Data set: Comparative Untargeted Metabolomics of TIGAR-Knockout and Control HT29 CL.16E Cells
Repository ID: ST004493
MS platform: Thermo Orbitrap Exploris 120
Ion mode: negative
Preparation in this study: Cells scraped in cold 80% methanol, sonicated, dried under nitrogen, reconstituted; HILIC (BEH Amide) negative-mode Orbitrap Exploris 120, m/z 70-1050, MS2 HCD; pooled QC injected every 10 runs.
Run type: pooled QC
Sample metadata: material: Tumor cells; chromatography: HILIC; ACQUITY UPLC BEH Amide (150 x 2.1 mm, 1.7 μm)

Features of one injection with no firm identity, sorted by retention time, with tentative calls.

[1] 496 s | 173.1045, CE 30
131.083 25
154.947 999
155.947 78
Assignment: Likely formula C6H14N4O2 ([M-H]-, ion C6H13N4O2-). Much of the strong signal is not assigned to this ion. The spectrum may be mixed.

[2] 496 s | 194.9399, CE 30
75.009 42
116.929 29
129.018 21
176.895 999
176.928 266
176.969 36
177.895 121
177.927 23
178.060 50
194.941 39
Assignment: Reads as inorganic or metal-containing ion. The spectrum may be mixed.

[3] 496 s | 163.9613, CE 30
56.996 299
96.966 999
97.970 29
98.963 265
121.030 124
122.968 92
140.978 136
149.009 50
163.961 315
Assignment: Reads as inorganic or metal-containing ion.

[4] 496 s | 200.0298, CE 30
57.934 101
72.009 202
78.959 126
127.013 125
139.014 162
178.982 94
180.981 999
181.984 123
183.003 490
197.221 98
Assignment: Losses from the precursor: NH3 to 183.003. By mass alone: 72.009 C2H2NO2-. No formula scored well. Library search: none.

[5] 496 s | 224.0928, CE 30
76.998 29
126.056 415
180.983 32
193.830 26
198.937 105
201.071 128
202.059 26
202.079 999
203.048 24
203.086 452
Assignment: Tentative composition C11H14NO4-. This ion alone may not settle the call. Much of the strong signal is not assigned to this ion.

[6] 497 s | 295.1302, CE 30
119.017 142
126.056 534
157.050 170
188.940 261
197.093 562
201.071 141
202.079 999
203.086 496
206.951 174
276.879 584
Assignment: By mass alone: 157.050 C7H9O4-, 126.056 C6H8NO2-. No formula scored well. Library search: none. The spectrum may be mixed.

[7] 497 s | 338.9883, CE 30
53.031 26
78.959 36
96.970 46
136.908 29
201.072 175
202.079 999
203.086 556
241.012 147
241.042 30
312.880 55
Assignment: Tentative composition C6H13O12P2-. Much of the strong signal is not assigned to this ion. The spectrum may be mixed.

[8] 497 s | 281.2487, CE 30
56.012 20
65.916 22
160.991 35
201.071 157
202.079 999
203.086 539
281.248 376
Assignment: The ion is C18H33O2-. Much of the strong signal is not assigned to this ion.

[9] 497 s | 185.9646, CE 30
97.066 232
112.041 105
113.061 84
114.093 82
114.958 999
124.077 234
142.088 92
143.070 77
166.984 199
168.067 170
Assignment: No formula scored well. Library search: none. The spectrum may be mixed.

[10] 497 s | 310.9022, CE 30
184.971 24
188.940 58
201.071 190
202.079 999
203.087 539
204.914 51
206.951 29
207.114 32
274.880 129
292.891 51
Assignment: Reads as inorganic or metal-containing ion. This scan alone may not settle the call. The spectrum may be mixed.

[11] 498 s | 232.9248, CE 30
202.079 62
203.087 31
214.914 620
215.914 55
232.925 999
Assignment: Reads as inorganic or metal-containing ion.

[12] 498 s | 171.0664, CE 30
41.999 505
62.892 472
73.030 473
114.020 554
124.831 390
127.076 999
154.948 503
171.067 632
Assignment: Tentative composition C8H11O4-. This spectrum alone may not be enough to confirm it.

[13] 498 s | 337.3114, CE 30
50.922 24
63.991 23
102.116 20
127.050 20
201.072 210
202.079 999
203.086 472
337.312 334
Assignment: The ion is C22H41O2-. Much of the strong signal is not assigned to this ion.

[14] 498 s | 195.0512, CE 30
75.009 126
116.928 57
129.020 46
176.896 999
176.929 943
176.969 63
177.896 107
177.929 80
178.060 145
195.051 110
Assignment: Tentative composition C6H11O7-. The spectrum may be mixed.

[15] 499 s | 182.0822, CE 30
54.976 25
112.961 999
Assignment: The ion is C9H12NO3-. This ion alone may not settle the call. Much of the strong signal is not assigned to this ion. The spectrum may be mixed.

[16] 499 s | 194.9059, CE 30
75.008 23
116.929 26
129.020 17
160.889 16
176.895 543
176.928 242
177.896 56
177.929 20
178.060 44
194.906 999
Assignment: Reads as inorganic or metal-containing ion.

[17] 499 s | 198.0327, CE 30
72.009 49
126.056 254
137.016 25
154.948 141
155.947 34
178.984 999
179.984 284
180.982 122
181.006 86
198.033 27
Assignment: Reads as inorganic or metal-containing ion. The spectrum may be mixed.

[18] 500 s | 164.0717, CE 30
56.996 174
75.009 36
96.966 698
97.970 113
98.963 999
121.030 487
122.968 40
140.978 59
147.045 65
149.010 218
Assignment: The ion is C9H10NO2-. The spectrum may be mixed.

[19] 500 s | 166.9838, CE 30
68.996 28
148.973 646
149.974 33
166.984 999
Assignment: Reads as inorganic or metal-containing ion.

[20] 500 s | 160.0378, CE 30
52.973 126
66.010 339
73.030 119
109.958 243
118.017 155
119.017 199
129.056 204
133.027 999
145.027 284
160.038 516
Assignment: Likely formula C5H3N7 ([M-H]-, ion C5H2N7-).
Possible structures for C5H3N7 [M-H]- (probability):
0.06 N#CNc1nc(N)nc(C#N)n1 (in silico)
0.06 [4-(cyanoamino)-1,3,5-triazin-2-yl]cyanamide, N#CNc1ncnc(NC#N)n1
0.88 not listed

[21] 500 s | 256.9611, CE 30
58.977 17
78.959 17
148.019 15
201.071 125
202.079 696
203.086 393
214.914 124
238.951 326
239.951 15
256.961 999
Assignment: Reads as inorganic or metal-containing ion. This scan alone may not settle the call.

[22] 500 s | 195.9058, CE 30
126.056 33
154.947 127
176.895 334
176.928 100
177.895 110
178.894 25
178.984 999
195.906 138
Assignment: Reads as inorganic or metal-containing ion.

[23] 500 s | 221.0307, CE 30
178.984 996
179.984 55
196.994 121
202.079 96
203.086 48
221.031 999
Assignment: Losses from the precursor: C3H6 to 178.984. Candidate ion formulas, none certain: C7H9O8-, score 0.69. If right, neutral C7H10O8, [M-H]-. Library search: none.

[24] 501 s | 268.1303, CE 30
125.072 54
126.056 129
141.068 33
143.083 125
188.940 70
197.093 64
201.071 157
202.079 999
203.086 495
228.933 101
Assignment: By mass alone: 126.056 C6H8NO2-, 125.072 C6H9N2O-. No formula scored well. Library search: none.

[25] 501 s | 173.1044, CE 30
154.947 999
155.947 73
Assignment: Likely formula C6H14N4O2 ([M-H]-, ion C6H13N4O2-). Much of the strong signal is not assigned to this ion. The spectrum may be mixed.

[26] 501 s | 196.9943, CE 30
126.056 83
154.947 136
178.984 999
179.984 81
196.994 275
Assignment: Losses from the precursor: H2O to 178.984, C3H6 to 154.947. Candidate ion formulas, none certain: C5H9O4S2-, score 0.35. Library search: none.

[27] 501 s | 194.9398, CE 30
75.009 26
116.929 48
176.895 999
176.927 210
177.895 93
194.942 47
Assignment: Reads as inorganic or metal-containing ion. The spectrum may be mixed.

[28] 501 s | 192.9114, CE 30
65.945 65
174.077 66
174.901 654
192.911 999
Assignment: Reads as inorganic or metal-containing ion. This scan alone may not settle the call.

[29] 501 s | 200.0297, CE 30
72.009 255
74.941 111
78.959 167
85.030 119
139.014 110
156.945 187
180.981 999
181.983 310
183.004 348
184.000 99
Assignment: Losses from the precursor: NH3 to 183.004. By mass alone: 139.014 C5H3N2O3-, 72.009 C2H2NO2-. No formula scored well. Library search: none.

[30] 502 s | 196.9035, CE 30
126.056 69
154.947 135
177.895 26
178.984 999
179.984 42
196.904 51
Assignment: Reads as inorganic or metal-containing ion. The spectrum may be mixed.

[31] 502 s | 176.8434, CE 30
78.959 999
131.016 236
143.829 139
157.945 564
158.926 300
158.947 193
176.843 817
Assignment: Reads as inorganic or metal-containing ion. The spectrum may be mixed.

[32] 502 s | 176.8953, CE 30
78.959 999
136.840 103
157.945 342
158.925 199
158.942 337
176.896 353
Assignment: Reads as inorganic or metal-containing ion. The spectrum may be mixed.

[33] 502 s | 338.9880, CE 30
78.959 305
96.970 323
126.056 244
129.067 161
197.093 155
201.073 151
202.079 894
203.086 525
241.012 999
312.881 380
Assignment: Losses from the precursor: H3PO4 to 241.012. By mass alone: 129.067 C5H9N2O2-, 126.056 C6H8NO2-. No formula scored well. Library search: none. The spectrum may be mixed.

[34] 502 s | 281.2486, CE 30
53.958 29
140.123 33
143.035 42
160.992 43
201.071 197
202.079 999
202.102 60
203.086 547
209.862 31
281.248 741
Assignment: The ion is C18H33O2-. Much of the strong signal is not assigned to this ion.
